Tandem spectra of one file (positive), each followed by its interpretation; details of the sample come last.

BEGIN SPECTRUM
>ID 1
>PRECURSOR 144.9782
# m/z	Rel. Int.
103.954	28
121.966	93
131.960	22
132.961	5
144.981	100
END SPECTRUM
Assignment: Likely inorganic or metal-containing ion. (p = 0.80). Elutes at 9.2 min.

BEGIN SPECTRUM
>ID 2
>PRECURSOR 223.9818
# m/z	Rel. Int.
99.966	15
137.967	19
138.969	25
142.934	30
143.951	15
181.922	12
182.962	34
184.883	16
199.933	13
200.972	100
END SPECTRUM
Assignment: Likely inorganic or metal-containing ion. This scan alone may not settle the call. (p = 0.78). Elutes at 8.6 min.

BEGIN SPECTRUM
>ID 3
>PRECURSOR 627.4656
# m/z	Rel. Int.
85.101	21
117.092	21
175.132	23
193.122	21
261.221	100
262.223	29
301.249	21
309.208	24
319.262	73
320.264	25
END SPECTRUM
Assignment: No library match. No confident formula. By mass alone: 85.101 C6H13+. Elutes at 8.4 min.

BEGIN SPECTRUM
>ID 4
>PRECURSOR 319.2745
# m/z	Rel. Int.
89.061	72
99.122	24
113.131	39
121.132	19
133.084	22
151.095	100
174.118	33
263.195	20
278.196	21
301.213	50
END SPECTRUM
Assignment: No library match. No confident formula. By mass alone: 113.131 C8H17+, 89.061 C4H9O2+. Elutes at 6.7 min.

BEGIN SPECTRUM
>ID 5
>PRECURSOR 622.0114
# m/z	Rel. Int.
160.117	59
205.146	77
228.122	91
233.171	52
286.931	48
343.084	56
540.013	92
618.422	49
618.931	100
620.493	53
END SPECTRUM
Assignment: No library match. No confident formula. Elutes at 8.9 min.

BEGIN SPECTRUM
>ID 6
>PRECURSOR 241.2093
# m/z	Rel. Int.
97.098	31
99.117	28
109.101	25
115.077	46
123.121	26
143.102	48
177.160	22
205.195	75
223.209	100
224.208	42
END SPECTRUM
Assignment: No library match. No confident formula. Elutes at 6.9 min.

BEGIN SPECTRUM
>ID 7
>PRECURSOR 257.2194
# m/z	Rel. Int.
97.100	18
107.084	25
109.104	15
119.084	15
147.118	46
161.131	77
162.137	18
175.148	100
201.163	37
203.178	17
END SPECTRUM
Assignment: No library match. Tentative formulas, best first: C14H29N2O2+ (score 0.12, explains 58%). By mass alone: 97.100 C7H13+. Elutes at 7.0 min.

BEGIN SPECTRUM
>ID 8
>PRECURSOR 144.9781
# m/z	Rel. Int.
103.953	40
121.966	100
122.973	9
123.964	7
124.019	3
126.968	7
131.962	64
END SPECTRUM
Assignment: Likely inorganic or metal-containing ion. (p = 0.80). Elutes at 9.2 min.

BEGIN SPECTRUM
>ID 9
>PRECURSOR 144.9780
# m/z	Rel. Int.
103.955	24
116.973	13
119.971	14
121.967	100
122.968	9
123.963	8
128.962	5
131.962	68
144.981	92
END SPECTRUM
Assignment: Likely inorganic or metal-containing ion. (p = 0.80). Elutes at 9.7 min.

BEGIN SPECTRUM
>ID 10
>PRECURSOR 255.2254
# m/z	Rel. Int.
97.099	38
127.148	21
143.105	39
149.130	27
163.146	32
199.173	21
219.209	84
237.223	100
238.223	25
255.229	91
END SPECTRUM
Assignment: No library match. No confident formula. Elutes at 7.2 min.

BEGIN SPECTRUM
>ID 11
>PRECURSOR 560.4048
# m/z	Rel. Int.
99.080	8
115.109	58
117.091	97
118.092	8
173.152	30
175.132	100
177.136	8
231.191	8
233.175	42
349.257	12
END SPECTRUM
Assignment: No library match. Tentative formulas, best first: C32H54N3O5+ (score 0.17, explains 87%). Elutes at 8.7 min.

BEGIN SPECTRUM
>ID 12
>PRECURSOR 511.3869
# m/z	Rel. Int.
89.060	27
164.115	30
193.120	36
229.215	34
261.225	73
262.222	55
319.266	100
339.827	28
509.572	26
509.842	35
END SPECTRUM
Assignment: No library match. No confident formula. By mass alone: 89.060 C4H9O2+. Elutes at 7.9 min.

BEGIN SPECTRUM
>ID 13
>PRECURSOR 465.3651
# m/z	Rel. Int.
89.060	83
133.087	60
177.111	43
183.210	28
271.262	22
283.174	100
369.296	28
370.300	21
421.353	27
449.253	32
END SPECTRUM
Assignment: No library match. No confident formula. By mass alone: 89.060 C4H9O2+. Elutes at 7.0 min.

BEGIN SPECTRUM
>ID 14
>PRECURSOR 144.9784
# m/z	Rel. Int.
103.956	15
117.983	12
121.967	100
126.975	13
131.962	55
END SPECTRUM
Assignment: Likely inorganic or metal-containing ion. (p = 0.80). Elutes at 8.6 min.

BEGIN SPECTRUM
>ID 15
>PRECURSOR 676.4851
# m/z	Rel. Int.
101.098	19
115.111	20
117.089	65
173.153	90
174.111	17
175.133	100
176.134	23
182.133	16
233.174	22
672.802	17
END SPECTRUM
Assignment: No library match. Tentative formulas, best first: C36H71NO8P+ (score 0.12, explains 87%). Elutes at 9.5 min.

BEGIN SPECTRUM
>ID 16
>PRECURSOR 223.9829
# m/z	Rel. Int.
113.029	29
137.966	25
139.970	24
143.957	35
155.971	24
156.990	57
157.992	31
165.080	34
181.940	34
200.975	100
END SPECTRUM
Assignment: Likely inorganic or metal-containing ion. This scan alone may not settle the call. (p = 0.76). Elutes at 9.0 min.

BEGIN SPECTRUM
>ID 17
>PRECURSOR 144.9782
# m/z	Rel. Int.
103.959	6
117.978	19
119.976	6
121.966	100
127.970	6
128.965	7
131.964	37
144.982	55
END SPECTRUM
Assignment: Likely inorganic or metal-containing ion. This scan alone may not settle the call. (p = 0.78). Elutes at 9.8 min.

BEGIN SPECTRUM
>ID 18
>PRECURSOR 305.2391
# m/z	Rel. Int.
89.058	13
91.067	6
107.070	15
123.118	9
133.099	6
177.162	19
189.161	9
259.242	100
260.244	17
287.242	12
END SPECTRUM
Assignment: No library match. No confident formula. By mass alone: 89.058 C4H9O2+. Elutes at 7.4 min.

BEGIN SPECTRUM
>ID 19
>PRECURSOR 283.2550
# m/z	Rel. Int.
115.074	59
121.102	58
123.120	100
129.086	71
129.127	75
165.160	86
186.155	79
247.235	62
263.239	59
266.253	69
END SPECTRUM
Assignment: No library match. No confident formula. Mass differences fit 2 H2O to 247.235. Elutes at 7.8 min.

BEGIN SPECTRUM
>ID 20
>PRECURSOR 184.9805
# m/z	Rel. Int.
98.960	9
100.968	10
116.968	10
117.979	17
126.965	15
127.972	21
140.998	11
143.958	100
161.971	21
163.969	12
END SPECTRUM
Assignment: Likely inorganic or metal-containing ion. (p = 0.80). Elutes at 9.8 min.

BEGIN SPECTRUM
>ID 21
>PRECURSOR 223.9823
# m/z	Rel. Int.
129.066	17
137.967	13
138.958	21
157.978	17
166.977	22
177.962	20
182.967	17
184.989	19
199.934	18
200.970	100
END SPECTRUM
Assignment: Likely inorganic or metal-containing ion. This scan alone may not settle the call. (p = 0.75). Elutes at 8.8 min.

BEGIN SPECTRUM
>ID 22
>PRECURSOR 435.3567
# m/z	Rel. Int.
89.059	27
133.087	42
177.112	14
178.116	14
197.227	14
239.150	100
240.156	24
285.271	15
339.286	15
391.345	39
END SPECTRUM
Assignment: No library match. No confident formula. By mass alone: 89.059 C4H9O2+. Elutes at 7.4 min.

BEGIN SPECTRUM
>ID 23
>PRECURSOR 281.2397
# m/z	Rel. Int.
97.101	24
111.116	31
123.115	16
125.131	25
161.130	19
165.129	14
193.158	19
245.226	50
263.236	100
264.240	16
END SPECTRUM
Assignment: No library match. No confident formula. Elutes at 7.3 min.

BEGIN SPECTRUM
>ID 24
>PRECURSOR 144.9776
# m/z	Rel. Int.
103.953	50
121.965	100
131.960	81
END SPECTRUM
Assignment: Likely inorganic or metal-containing ion. (p = 0.80). Elutes at 8.6 min.

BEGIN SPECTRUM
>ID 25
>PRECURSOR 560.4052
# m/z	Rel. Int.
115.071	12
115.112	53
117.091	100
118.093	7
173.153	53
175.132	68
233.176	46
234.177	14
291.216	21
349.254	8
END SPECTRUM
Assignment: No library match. Tentative formulas, best first: C30H59NO6P+ (score 0.50, explains 87%). If right, neutral C30H58NO6P, [M+H]+. Under C30H59NO6P+: main product ions: 175.132 C9H19O3+, 173.153 C10H21O2+, 117.091 C6H13O2+, 115.112 C7H15O+. Elutes at 8.7 min.

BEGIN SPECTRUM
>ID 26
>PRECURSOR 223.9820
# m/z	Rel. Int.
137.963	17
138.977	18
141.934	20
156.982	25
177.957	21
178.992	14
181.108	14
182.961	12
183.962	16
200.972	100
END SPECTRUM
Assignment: Likely inorganic or metal-containing ion. This scan alone may not settle the call. (p = 0.66). Elutes at 8.5 min.

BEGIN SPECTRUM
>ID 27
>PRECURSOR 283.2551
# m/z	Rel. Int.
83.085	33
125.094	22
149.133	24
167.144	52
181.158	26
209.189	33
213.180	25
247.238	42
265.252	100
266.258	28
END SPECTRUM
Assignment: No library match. No confident formula. By mass alone: 83.085 C6H11+. Elutes at 7.8 min.

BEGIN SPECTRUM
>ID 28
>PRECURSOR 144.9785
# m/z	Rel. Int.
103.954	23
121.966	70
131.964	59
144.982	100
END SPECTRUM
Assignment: Likely inorganic or metal-containing ion. (p = 0.80). Elutes at 8.6 min.

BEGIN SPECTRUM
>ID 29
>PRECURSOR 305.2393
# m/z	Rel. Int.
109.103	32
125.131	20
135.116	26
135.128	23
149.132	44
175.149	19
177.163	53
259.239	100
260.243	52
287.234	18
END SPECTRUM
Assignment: Tentative composition C20H31O2+. What was isolated is the M+2 isotope of that ion. (p = 0.54). Elutes at 7.3 min.

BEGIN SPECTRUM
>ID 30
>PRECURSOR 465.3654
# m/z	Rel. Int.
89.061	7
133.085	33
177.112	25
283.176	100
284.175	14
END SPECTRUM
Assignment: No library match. Tentative formulas, best first: C27H49N2O4+ (score 0.10, explains 73%). By mass alone: 89.061 C4H9O2+. Elutes at 6.9 min.

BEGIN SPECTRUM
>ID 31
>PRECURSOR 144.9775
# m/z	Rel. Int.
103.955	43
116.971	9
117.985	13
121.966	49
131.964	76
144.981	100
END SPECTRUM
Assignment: Likely inorganic or metal-containing ion. (p = 0.80). Elutes at 9.7 min.

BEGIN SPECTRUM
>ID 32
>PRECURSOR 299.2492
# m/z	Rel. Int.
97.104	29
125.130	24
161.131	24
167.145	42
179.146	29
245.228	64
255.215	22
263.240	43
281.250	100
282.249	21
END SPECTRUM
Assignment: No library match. No confident formula. By mass alone: 125.130 C9H17+. Elutes at 6.8 min.

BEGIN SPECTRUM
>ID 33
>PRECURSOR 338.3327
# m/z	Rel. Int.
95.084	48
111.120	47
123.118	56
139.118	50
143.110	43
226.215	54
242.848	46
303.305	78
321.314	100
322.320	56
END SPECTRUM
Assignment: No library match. No confident formula. By mass alone: 123.118 C9H15+. Elutes at 8.4 min.

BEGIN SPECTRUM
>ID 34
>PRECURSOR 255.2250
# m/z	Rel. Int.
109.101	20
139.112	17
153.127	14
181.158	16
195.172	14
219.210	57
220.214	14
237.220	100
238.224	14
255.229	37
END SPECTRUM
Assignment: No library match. No confident formula. Elutes at 7.2 min.

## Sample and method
Source: Homo sapiens
Instrument: maXis
Preparation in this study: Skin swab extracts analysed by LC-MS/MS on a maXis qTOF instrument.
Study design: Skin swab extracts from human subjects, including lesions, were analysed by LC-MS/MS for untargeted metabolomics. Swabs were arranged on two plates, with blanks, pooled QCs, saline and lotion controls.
Material: skin swab extract
Project: skin swabs
